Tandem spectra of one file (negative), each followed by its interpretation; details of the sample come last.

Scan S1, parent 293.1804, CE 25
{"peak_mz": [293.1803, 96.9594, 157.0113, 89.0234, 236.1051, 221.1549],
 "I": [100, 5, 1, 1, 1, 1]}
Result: Composition C14H29O4S-; not identified further. This scan alone may not settle the call. RT = 83 s

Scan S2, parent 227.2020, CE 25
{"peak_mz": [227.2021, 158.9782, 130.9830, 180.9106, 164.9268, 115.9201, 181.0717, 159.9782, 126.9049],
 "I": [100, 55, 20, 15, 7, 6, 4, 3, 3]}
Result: Composition C14H27O2-; not identified further. Possibly formed in the source. The spectrum may be mixed. RT = 84 s

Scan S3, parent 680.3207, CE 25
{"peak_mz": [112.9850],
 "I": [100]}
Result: Ion formula probably C32H52NNaO11P-. Another ion of the same compound would help confirm this. RT = 85 s

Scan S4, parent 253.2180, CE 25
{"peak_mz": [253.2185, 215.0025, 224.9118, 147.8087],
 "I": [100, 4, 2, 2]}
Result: Ion formula probably C16H29O2-. RT = 86 s

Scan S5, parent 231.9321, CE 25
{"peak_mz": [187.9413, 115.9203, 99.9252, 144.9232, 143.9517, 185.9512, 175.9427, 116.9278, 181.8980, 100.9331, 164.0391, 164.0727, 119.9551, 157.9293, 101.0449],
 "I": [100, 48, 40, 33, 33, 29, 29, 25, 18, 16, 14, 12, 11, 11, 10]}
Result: Reads as inorganic or metal-containing ion. (p = 0.80). RT = 86 s

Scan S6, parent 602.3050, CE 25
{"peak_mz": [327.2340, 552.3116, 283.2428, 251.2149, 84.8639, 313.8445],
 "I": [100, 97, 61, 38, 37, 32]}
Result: Tentatively the lipid LPC 22:6 (C30H50NO7P, [M+Cl]-). RT = 87 s

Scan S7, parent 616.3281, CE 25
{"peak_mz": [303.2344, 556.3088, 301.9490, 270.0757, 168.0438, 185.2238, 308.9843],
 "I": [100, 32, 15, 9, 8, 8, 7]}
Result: Likely formula C29H50NO8P ([M+HCOO]-, ion C30H51NO10P-). Likely class: Glycerophospholipids. (p = 0.97). RT = 88 s.
Annotated peaks: 168.0438: C4H11NO4P-; 270.0757: C8H17NO7P-; 303.2344: C20H31O2-
Possible structures for C29H50NO8P [M+HCOO]- (probability): CCCCCC=CCC=CCC=CCC=CCCCC(=O)OC(COC=O)COP(=O)([O-])OCC[N+](C)(C)C (in silico), p=0.12; CCCCCC=CCC=CCC=CCC=CCCCC(=O)OCC(COP(=O)([O-])OCC[N+](C)(C)C)OC=O (in silico), p=0.03; something else, p=0.85

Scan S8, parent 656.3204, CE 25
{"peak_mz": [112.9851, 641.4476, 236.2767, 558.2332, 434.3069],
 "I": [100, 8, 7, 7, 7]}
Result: Ion formula probably C30H52NNaO11P-. Another ion of the same compound would help confirm this. (p = 0.81). RT = 90 s.
Annotated peaks: 112.9851: C2H2NaO4-

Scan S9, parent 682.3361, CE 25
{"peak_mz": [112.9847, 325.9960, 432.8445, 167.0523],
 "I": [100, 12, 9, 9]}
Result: Ion formula probably C32H54NNaO11P-. Another ion of the same compound would help confirm this. RT = 95 s

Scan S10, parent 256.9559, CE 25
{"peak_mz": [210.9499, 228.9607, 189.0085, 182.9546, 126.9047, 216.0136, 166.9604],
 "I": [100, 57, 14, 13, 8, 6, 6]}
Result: Reads as inorganic or metal-containing ion. (p = 0.80). RT = 95 s

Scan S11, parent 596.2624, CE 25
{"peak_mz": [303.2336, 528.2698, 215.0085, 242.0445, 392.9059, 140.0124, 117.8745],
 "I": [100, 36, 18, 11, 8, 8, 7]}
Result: Ion formula probably C27H44NNaO10P-. Another ion of the same compound would help confirm this. (p = 0.66). RT = 96 s.
Annotated peaks: 215.0085: C7H5NO7-•; 303.2336: C20H31O2-

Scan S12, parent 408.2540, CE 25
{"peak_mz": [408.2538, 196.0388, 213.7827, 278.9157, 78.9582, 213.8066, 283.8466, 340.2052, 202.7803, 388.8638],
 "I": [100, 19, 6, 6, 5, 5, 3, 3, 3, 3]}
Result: Tentative formulas, best first: C19H39NO6P-, score 0.14. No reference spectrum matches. RT = 98 s

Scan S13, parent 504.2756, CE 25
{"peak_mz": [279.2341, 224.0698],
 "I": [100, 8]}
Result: Likely formula C24H44NO8P ([M-H]-, ion C24H43NO8P-). Likely class: Glycerophospholipids. This scan alone may not settle the call. (p = 0.71) The spectrum may be mixed. RT = 98 s.
Annotated peaks: 224.0698: C7H15NO5P-; 279.2341: C18H31O2-

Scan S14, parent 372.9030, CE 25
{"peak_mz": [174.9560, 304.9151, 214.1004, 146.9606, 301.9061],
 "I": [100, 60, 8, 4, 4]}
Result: Reads as inorganic or metal-containing ion. (p = 0.80). RT = 99 s

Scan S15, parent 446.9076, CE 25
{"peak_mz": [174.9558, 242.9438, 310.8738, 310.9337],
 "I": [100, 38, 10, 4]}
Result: Reads as inorganic or metal-containing ion. (p = 0.80). RT = 101 s

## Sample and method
Species: Homo sapiens
Mass spectrometer: ABI Sciex 6600 TripleTOF
Material: Cultured cells
Genotype: wild type
Strain: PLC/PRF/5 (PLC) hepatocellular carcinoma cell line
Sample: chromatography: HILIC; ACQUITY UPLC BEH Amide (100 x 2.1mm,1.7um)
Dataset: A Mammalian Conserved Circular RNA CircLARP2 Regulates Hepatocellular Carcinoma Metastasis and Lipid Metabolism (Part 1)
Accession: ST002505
